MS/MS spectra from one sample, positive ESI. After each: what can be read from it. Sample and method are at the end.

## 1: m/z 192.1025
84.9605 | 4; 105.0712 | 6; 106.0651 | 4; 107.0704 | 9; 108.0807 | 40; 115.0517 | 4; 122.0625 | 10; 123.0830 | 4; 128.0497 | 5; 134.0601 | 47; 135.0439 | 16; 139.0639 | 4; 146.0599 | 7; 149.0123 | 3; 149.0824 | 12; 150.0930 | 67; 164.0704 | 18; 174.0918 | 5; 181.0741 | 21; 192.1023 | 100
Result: Ion formula C11H14NO2+; adduct and structure open. Eluted at 2.6 min.
Peak formulas, by exact mass: 105.0712 = C8H9+ loss of C3H5NO2; 106.0651 = C7H8N+ loss of C4H6O2; 108.0807 = C7H10N+ loss of C4H4O2; 128.0497 = C9H6N+ loss of C2H8O2; 134.0601 = C8H8NO+ loss of C3H6O; 135.0439 = C8H7O2+ loss of C3H7N; 146.0599 = C9H8NO+ loss of C2H6O; 164.0704 = C9H10NO2+ loss of C2H4; 174.0918 = C11H12NO+ loss of H2O; 192.1023 = precursor

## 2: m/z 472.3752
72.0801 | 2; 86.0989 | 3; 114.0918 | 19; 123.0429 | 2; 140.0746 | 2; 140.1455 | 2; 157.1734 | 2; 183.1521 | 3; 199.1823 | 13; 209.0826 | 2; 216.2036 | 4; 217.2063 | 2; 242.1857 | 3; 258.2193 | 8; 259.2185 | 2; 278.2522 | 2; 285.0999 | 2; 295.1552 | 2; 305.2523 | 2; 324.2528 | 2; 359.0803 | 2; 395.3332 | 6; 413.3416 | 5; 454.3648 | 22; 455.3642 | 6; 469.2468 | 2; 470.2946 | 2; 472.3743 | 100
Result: C25H50N3O5+; most likely C25H49N3O5 as [M+H]+. No structure assigned. Eluted at 4.1 min.
Peak formulas, by exact mass: 72.0801 = C4H10N+; 114.0918 = C6H12NO+; 199.1823 = C11H23N2O+; 209.0826 = C11H13O4+; 242.1857 = C12H24N3O2+; 258.2193 = C13H28N3O2+; 259.2185 = C17H27N2+; 324.2528 = C19H34NO3+ loss of C6H16N2O2; 454.3648 = C25H48N3O4+ loss of H2O; 472.3743 = precursor

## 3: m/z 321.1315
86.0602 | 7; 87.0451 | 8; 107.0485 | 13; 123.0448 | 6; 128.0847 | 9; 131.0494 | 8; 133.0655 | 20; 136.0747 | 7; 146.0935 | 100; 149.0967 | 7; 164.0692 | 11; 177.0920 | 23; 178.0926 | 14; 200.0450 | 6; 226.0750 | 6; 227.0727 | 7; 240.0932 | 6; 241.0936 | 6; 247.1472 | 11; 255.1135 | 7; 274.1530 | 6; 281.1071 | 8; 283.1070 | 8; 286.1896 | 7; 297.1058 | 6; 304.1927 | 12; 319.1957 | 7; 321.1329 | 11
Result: Low-mass fragments fit 87.0451 C4H7O2+, 86.0602 C4H8NO+. Eluted at 3.5 min.

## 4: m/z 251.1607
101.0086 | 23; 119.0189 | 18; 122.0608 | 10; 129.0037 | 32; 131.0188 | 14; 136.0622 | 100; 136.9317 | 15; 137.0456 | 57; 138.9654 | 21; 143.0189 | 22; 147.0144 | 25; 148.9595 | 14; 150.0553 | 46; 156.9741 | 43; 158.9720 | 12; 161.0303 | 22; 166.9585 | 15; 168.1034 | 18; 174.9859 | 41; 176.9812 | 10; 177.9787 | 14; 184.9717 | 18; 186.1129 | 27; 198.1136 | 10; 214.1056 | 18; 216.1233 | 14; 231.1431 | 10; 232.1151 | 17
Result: Neutral losses: H2O + NH3 to 216.1233. Eluted at 0.2 min.

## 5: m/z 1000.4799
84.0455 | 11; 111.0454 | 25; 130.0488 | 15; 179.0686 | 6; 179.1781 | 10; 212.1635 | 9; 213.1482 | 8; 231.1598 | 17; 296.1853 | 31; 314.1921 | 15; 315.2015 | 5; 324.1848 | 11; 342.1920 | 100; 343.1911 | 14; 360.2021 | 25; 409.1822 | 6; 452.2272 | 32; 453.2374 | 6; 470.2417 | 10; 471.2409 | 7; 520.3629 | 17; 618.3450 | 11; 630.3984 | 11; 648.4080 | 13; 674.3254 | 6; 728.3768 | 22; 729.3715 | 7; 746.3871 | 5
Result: Low-mass fragments fit 111.0454 C6H7O2+, 84.0455 C4H6NO+. Eluted at 6.7 min.

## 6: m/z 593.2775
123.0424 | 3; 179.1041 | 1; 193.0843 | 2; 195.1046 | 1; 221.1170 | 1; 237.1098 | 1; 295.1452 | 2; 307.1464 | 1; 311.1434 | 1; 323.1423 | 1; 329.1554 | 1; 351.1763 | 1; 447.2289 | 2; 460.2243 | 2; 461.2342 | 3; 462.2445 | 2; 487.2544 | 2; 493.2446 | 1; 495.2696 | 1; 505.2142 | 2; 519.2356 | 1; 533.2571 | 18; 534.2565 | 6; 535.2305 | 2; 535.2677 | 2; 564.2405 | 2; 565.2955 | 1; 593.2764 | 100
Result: Tentative composition C35H37N4O5+. Eluted at 8.1 min.
Peak formulas, by exact mass: 179.1041 = C6H15N2O4+; 193.0843 = C9H11N3O2+•; 221.1170 = C13H17O3+; 295.1452 = C18H19N2O2+; 307.1464 = C19H19N2O2+; 311.1434 = C23H19O+; 329.1554 = C23H21O2+; 351.1763 = C26H23O+; 447.2289 = C27H31N2O4+ loss of C8H6N2O; 460.2243 = C27H30N3O4+ loss of C8H7NO; 462.2445 = C32H32NO2+ loss of C3H5N3O3; 487.2544 = C34H33NO2+•; 493.2446 = C27H33N4O5+ loss of C8H4; 505.2142 = C32H29N2O4+ loss of C3H8N2O; 533.2571 = C33H33N4O3+ loss of C2H4O2; 534.2565 = C34H34N2O4+•; 593.2764 = precursor

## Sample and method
Species: Rhinoceros unicornis
Instrument: maXis
Study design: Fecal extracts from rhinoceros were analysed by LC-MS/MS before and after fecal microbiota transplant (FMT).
This injection: method: maXis C18 UHPLC positive; material: feces; extract: methanol
Title: SD Zoo - Rhino FMT - Maxis
Tags: Rhino, fecal
